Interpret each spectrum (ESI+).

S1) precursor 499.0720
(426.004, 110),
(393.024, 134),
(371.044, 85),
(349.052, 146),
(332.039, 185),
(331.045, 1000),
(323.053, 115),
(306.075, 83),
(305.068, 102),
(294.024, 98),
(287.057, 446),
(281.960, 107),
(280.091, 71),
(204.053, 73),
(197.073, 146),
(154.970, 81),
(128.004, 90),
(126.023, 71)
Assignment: Candidate ion formulas, none certain: C14H20N4O14P+ (score 0.10, explains 100%). It comes off at 0.3 min.

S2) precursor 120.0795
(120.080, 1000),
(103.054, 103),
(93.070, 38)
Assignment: Ion formula C8H10N+; adduct and structure open. A better scan would help confirm this. (p = 0.92). It comes off at 0.6 min.
Annotated peaks: 93.070 C7H9+ loss of HCN; 103.054 C8H7+ loss of NH3; 120.080 precursor

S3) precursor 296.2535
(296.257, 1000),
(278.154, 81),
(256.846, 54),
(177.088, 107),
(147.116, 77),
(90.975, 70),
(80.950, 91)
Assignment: Ion formula C16H35NNaO2+; adduct and structure open. This ion alone may not settle the call. It comes off at 3.7 min.

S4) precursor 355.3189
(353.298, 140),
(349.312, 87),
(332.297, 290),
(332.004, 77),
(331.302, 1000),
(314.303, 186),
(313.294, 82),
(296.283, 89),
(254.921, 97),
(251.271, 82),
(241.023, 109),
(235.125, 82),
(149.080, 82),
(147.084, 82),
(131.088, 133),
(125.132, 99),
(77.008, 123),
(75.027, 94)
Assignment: Fragments with one fitting formula: 125.132 C9H17+. It comes off at 5.0 min.

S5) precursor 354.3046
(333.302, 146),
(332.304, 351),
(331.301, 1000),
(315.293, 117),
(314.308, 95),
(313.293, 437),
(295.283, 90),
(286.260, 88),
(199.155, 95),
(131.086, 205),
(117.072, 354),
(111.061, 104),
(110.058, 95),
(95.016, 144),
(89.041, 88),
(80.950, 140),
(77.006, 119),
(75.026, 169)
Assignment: No annotation. It comes off at 5.7 min.

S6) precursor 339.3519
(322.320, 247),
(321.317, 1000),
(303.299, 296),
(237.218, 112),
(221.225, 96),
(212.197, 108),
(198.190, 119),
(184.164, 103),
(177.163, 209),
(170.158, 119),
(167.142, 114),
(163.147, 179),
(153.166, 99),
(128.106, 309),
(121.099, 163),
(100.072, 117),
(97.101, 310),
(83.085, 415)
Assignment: Fragments with one fitting formula: 97.101 C7H13+, 83.085 C6H11+. It comes off at 6.0 min.

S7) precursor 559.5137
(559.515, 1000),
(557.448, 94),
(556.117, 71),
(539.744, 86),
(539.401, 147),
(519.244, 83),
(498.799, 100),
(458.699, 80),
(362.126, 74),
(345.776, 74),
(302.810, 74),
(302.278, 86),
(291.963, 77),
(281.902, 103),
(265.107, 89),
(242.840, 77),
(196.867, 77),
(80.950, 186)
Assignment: Ion formula probably C34H68N2NaO2+. This ion alone may not settle the call. It comes off at 6.0 min.

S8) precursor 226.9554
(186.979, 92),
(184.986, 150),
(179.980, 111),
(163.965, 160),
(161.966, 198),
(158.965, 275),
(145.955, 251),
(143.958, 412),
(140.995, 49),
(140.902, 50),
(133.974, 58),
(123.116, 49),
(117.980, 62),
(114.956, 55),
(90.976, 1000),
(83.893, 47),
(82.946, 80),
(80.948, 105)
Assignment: Likely inorganic or metal-containing ion. (p = 0.80). It comes off at 7.2 min.

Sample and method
Species: Homo sapiens
MS platform: maXis
Preparation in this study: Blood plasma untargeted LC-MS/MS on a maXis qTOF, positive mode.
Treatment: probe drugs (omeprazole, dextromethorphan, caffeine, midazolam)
Material: blood plasma
Method: LC-MS/MS positive mode maXis
Time: 005 min after dosing
Clinical group: after antibiotics
Data set: INN - Drug Metabolism Blood
Tags: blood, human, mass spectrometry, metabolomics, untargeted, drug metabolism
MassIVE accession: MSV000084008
